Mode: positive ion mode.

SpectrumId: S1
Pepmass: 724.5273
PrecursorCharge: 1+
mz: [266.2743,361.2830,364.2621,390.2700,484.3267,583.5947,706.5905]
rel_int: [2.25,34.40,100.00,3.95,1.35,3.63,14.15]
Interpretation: Ion formula probably C41H75NO7P+. Class: Glycerophospholipids. Elutes at 3297 s.
Peak formulas, by exact mass: 364.2621 C18H39NO4P+

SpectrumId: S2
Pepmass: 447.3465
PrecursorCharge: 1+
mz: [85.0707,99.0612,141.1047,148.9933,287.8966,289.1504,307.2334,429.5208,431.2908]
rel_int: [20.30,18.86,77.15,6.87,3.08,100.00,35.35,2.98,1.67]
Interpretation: Ion formula probably C28H47O4+. This scan alone may not settle the call. Some main peaks are unassigned, so the spectrum may be mixed. Elutes at 3277 s.

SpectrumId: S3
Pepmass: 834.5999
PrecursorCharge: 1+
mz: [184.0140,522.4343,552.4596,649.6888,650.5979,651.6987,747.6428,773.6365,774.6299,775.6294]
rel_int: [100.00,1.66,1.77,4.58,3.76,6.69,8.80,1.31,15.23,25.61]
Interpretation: Ion formula probably C48H85NO8P+. This scan alone may not settle the call. Elutes at 3292 s.

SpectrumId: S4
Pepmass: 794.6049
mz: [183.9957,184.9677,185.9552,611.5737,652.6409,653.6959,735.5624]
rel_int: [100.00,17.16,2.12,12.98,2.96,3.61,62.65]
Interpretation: Likely the lipid PC 38:3 (C46H86NO8P, [M+H-H2O]+). Elutes at 3269 s.

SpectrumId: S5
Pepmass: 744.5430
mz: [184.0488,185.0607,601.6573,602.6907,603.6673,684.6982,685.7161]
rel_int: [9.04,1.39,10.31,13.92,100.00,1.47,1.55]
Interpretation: Ion formula probably C41H77NO8P+. What was isolated is the M+2 isotope of that ion. Elutes at 3267 s.

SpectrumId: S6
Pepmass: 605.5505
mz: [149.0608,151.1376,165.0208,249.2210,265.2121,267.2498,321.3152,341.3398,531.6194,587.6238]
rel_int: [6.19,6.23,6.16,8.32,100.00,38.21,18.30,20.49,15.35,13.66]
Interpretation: The ion is C39H73O4+. This scan alone may not settle the call. Elutes at 3282 s.

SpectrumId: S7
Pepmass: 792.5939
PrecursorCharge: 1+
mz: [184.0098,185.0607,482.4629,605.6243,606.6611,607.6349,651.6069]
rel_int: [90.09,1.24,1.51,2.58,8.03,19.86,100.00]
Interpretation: Ion formula probably C46H83NO7P+. This ion alone may not settle the call. Elutes at 3268 s.

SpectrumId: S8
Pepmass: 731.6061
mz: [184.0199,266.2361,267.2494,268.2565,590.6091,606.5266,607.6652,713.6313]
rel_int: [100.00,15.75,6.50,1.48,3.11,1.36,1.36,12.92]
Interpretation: The ion is C41H84N2O6P+. This scan alone may not settle the call. Elutes at 3285 s.

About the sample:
Sample origin: Homo sapiens
Instrument: LTQ Orbitrap Velos
Preparation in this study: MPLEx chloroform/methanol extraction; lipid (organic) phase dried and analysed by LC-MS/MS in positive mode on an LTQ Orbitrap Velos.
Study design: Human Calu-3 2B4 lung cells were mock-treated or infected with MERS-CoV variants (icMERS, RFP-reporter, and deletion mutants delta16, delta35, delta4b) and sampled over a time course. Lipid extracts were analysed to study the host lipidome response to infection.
Time: 7 hours
Treatment: MERS-CoV delta4b mutant infection
Method: lipidomics, positive mode
Material: Calu-3 2B4 cells
Title: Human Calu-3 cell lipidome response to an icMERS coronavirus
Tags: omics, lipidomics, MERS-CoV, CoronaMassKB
